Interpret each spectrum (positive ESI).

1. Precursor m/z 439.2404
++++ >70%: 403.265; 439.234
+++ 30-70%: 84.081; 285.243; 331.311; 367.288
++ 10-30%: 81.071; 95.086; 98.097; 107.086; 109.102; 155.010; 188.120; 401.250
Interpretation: Losses from the precursor: HCl to 403.265. Low-mass fragments fit 109.102 C8H13+, 107.086 C8H11+, 98.097 C6H12N+, 95.086 C7H11+, 84.081 C5H10N+, 81.071 C6H9+. No formula scored well. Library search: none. RT 9.8 min.

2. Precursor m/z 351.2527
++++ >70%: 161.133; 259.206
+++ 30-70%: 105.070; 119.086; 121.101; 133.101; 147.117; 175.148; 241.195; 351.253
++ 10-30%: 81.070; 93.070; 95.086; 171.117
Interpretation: Likely the lipid MG 18:4 (C21H34O4, [M+H]+). RT 9.8 min.
Peak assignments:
  81.070: C6H9+
  93.070: C7H9+
  95.086: C7H11+
  105.070: C8H9+
  119.086: C9H11+
  147.117: C11H15+
  161.133: C12H17+
  171.117: C13H15+
  175.148: C13H19+
  241.195: C18H25+
  259.206: C18H27O+
  351.253: C21H35O4+ (precursor)

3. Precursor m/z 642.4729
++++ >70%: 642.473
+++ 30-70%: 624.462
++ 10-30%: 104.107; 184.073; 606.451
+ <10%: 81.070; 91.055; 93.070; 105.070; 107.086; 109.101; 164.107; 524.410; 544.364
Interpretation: Low-mass fragments fit 109.101 C8H13+, 107.086 C8H11+, 105.070 C8H9+, 104.107 C5H14NO+, 93.070 C7H9+, 91.055 C7H7+, 81.070 C6H9+. No formula scored well. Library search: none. RT 10.1 min.

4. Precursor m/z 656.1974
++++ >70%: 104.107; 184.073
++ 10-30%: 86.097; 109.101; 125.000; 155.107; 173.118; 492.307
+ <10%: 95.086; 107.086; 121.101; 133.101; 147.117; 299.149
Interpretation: Ranked ion formulas (unconfirmed): C32H34NO14+ (score 0.64, explains 87%). If C32H34NO14+: peaks explained: 173.118 C9H17O3+, 155.107 C9H15O2+, 147.117 C11H15+, 109.101 C8H13+, 107.086 C8H11+, 104.107 C5H14NO+, 95.086 C7H11+, 86.097 C5H12N+. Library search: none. RT 10.1 min.

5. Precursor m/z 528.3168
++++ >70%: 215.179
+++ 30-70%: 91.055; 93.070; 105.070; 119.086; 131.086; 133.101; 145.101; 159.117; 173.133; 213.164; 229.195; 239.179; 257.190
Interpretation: Tentative composition C27H46NO9+. RT 9.7 min.
Peak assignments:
  91.055: C7H7+
  93.070: C7H9+
  105.070: C8H9+
  119.086: C9H11+
  131.086: C10H11+
  159.117: C12H15+
  173.133: C13H17+
  213.164: C16H21+
  215.179: C16H23+
  229.195: C17H25+
  239.179: C18H23+
  257.190: C18H25O+

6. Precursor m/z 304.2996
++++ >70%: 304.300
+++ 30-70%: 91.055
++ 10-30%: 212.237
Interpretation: [M]+ of C21H38N: Benzododecinium, CCCCCCCCCCCC[N+](C)(C)Cc1ccccc1, or an isomer much like it. Likely class: Benzene and substituted derivatives. RT 10.0 min.
Peak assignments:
  91.055: C7H7+
  212.237: C14H30N+
  304.300: C21H38N+ (precursor)
Ranked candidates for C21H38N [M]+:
  97% Benzododecinium, CCCCCCCCCCCC[N+](C)(C)Cc1ccccc1
  3% none of these

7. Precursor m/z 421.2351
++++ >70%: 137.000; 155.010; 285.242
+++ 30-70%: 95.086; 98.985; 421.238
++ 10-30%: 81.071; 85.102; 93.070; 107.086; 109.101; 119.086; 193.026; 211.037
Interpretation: A weak lead: LPG 14:0, C20H41O9P, [M+H-2H2O]+. RT 9.8 min.
Peak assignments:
  81.071: C6H9+
  85.102: C6H13+
  93.070: C7H9+
  95.086: C7H11+
  98.985: H4O4P+
  107.086: C8H11+
  109.101: C8H13+
  119.086: C9H11+
  137.000: C3H6O4P+
  155.010: C3H8O5P+
  193.026: C6H10O5P+
  211.037: C6H12O6P+
  285.242: C17H33O3+
  421.238: C20H38O7P+ (precursor)

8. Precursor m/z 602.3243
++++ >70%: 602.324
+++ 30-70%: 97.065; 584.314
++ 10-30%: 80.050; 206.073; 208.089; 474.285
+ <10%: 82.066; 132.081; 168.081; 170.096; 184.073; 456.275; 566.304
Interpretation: Losses from the precursor: 2 H2O to 566.304. Low-mass fragments fit 132.081 C9H10N+, 97.065 C6H9O+, 82.066 C5H8N+, 80.050 C5H6N+. No formula scored well. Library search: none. RT 10.0 min.

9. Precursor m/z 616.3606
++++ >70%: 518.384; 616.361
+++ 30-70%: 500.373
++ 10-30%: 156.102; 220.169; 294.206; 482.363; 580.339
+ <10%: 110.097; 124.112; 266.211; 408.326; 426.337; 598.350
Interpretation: Low-mass fragments fit 156.102 C8H14NO2+, 124.112 C8H14N+, 110.097 C7H12N+. No formula scored well. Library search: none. RT 10.0 min.

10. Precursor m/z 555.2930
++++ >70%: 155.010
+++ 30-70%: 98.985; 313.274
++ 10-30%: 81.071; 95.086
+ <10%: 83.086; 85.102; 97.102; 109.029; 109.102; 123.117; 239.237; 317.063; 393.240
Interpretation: Likely the lipid LPI 16:0 (C25H49O12P, [M+H-H2O]+). RT 10.2 min.
Peak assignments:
  81.071: C6H9+
  83.086: C6H11+
  85.102: C6H13+
  95.086: C7H11+
  97.102: C7H13+
  98.985: H4O4P+
  109.029: C6H5O2+
  109.102: C8H13+
  123.117: C9H15+
  155.010: C3H8O5P+
  239.237: C16H31O+
  317.063: C9H18O10P+
  393.240: C19H38O6P+

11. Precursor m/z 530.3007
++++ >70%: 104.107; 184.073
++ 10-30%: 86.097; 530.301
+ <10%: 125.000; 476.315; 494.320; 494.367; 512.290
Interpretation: Low-mass fragments fit 104.107 C5H14NO+, 86.097 C5H12N+. No formula scored well. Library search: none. RT 10.0 min.

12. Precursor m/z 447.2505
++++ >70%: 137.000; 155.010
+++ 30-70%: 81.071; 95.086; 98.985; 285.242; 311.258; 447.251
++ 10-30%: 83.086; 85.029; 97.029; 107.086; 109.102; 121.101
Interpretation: Tentative composition C22H40O7P+. RT 10.1 min.
Peak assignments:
  81.071: C6H9+
  83.086: C6H11+
  85.029: C4H5O2+
  95.086: C7H11+
  97.029: C5H5O2+
  98.985: H4O4P+
  107.086: C8H11+
  109.102: C8H13+
  137.000: C3H6O4P+
  155.010: C3H8O5P+
  285.242: C17H33O3+
  447.251: C22H40O7P+ (precursor)

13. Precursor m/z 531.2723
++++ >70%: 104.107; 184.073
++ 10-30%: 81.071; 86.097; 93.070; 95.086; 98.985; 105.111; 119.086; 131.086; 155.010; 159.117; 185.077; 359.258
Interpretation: Low-mass fragments fit 159.117 C12H15+, 131.086 C10H11+, 119.086 C9H11+, 104.107 C5H14NO+, 95.086 C7H11+, 93.070 C7H9+, 86.097 C5H12N+, 81.071 C6H9+. No formula scored well. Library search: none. RT 10.0 min.

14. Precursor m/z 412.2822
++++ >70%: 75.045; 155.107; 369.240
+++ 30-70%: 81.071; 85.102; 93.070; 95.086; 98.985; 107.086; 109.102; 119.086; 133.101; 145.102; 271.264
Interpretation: Likely the lipid LPE O-14:0 (C19H42NO6P, [M+H]+). A better scan would help confirm this. RT 9.8 min.
Peak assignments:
  75.045: C3H7O2+
  81.071: C6H9+
  85.102: C6H13+
  93.070: C7H9+
  95.086: C7H11+
  98.985: H4O4P+
  107.086: C8H11+
  109.102: C8H13+
  119.086: C9H11+
  155.107: C9H15O2+
  271.264: C17H35O2+
  369.240: C17H38O6P+

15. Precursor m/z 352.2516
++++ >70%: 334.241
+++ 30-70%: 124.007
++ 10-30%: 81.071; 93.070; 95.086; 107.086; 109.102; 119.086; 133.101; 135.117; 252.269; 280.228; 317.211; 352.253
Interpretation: Tentative composition C17H38NO4S+. The call may need more than this one scan. RT 9.8 min.
Peak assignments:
  81.071: C6H9+
  93.070: C7H9+
  95.086: C7H11+
  107.086: C8H11+
  109.102: C8H13+
  119.086: C9H11+
  124.007: C2H6NO3S+
  135.117: C10H15+
  252.269: C17H34N+
  280.228: C17H30NO2+
  334.241: C17H36NO3S+
  352.253: C17H38NO4S+ (precursor)

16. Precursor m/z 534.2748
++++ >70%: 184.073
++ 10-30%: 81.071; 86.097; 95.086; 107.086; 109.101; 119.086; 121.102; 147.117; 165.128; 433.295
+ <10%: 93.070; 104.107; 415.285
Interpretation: Low-mass fragments fit 165.128 C11H17O+, 147.117 C11H15+, 119.086 C9H11+, 109.101 C8H13+, 107.086 C8H11+, 104.107 C5H14NO+, 95.086 C7H11+, 93.070 C7H9+, 86.097 C5H12N+, 81.071 C6H9+. No formula scored well. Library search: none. RT 9.9 min.

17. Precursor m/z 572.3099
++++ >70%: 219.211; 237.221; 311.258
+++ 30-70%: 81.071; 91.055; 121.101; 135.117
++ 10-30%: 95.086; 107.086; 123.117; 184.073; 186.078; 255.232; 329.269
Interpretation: Likely the lipid SQMG 16:1 (C25H46O11S, [M+NH4]+). RT 9.9 min.
Peak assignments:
  81.071: C6H9+
  91.055: C7H7+
  95.086: C7H11+
  107.086: C8H11+
  123.117: C9H15+
  135.117: C10H15+
  184.073: C9H12O4+•
  219.211: C16H27+
  237.221: C16H29O+
  255.232: C16H31O2+
  311.258: C19H35O3+
  329.269: C19H37O4+

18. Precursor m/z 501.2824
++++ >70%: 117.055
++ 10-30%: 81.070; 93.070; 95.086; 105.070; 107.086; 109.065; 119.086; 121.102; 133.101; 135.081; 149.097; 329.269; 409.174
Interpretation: A weak lead: LPG 16:0;O, C22H45O10P, [M+H]+. RT 9.8 min.
Peak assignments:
  81.070: C6H9+
  93.070: C7H9+
  95.086: C7H11+
  105.070: C8H9+
  107.086: C8H11+
  109.065: C7H9O+
  117.055: C5H9O3+
  119.086: C9H11+
  135.081: C9H11O+
  149.097: C10H13O+

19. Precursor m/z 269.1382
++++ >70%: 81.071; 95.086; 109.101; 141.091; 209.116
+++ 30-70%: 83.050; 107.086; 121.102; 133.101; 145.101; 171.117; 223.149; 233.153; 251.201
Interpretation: Tentative composition C14H21O5+. RT 10.1 min.
Peak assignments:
  81.071: C6H9+
  83.050: C5H7O+
  95.086: C7H11+
  107.086: C8H11+
  109.101: C8H13+
  141.091: C8H13O2+
  171.117: C13H15+

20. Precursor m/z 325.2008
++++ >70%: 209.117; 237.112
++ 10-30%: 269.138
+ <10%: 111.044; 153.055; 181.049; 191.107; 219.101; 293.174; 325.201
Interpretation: Likely formula C18H28O5 ([M+H]+, ion C18H29O5+). RT 10.1 min.
Peak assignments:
  111.044: C6H7O2+
  153.055: C8H9O3+
  181.049: C9H9O4+
  191.107: C12H15O2+
  209.117: C12H17O3+
  237.112: C13H17O4+
  325.201: C18H29O5+ (precursor)

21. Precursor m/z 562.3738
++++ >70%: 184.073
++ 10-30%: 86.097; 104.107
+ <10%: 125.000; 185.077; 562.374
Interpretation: Low-mass fragments fit 104.107 C5H14NO+, 86.097 C5H12N+. No formula scored well. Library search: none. RT 10.1 min.

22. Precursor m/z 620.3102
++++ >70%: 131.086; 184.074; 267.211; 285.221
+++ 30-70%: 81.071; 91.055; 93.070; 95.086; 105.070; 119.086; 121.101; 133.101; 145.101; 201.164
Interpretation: Low-mass fragments fit 131.086 C10H11+, 119.086 C9H11+, 105.070 C8H9+, 95.086 C7H11+, 93.070 C7H9+, 91.055 C7H7+, 81.071 C6H9+. No formula scored well. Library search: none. RT 9.8 min.

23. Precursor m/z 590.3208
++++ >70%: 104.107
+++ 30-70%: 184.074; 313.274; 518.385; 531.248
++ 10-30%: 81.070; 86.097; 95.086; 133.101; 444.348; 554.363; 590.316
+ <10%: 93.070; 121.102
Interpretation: A weak lead: LPC 22:6, C30H50NO7P, [M+Na]+. Another ion of the same compound would help confirm this. RT 10.0 min.
Peak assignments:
  81.070: C6H9+
  86.097: C5H12N+
  93.070: C7H9+
  95.086: C7H11+
  104.107: C5H14NO+
  313.274: C19H37O3+
  444.348: C28H46NO3+
  531.248: C27H41NaO7P+

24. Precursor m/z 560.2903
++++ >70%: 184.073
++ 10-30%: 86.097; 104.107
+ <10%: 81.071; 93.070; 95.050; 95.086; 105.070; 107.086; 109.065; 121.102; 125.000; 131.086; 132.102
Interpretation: Low-mass fragments fit 107.086 C8H11+, 104.107 C5H14NO+, 86.097 C5H12N+, 81.071 C6H9+. No formula scored well. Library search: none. RT 10.1 min.

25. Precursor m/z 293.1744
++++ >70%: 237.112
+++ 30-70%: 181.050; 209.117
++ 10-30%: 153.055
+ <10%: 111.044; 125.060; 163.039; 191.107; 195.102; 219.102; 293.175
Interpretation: Likely formula C17H24O4 ([M+H]+, ion C17H25O4+). RT 10.0 min.
Peak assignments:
  111.044: C6H7O2+
  153.055: C8H9O3+
  163.039: C9H7O3+
  181.050: C9H9O4+
  191.107: C12H15O2+
  195.102: C11H15O3+
  209.117: C12H17O3+
  219.102: C13H15O3+
  237.112: C13H17O4+
  293.175: C17H25O4+ (precursor)

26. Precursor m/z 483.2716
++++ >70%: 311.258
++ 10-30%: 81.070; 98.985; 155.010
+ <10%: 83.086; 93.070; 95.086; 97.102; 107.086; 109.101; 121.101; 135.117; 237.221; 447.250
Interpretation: Ion formula C22H44O9P+; adduct and structure open. RT 10.0 min.

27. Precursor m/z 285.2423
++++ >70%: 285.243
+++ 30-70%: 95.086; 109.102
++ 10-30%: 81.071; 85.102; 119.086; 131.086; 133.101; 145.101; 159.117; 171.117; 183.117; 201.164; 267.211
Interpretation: Ion formula C17H33O3+; adduct and structure open. A better scan would help confirm this. RT 10.1 min.
Peak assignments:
  81.071: C6H9+
  85.102: C6H13+
  95.086: C7H11+
  109.102: C8H13+
  119.086: C9H11+
  131.086: C10H11+
  201.164: C15H21+
  285.243: C17H33O3+ (precursor)

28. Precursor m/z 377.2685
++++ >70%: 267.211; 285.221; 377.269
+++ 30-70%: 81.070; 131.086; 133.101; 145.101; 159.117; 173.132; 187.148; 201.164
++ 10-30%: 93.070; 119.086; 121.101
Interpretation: Ion formula C23H37O4+; adduct and structure open. RT 10.1 min.
Peak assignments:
  81.070: C6H9+
  93.070: C7H9+
  119.086: C9H11+
  131.086: C10H11+
  159.117: C12H15+
  173.132: C13H17+
  187.148: C14H19+
  201.164: C15H21+
  267.211: C20H27+
  377.269: C23H37O4+ (precursor)

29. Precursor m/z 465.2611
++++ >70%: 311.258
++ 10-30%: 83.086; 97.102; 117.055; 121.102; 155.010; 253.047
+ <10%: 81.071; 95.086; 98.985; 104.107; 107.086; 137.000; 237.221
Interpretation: Tentative composition C22H42O8P+. RT 9.9 min.
Peak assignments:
  81.071: C6H9+
  83.086: C6H11+
  95.086: C7H11+
  97.102: C7H13+
  98.985: H4O4P+
  107.086: C8H11+
  117.055: C5H9O3+
  137.000: C3H6O4P+
  155.010: C3H8O5P+
  237.221: C16H29O+
  253.047: C8H14O7P+
  311.258: C19H35O3+

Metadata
Source given for the study: environmental samples
MS platform: Q Exactive
Preparation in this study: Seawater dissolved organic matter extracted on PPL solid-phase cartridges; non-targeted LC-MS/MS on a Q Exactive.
Extract: PPL solid-phase extraction
Material: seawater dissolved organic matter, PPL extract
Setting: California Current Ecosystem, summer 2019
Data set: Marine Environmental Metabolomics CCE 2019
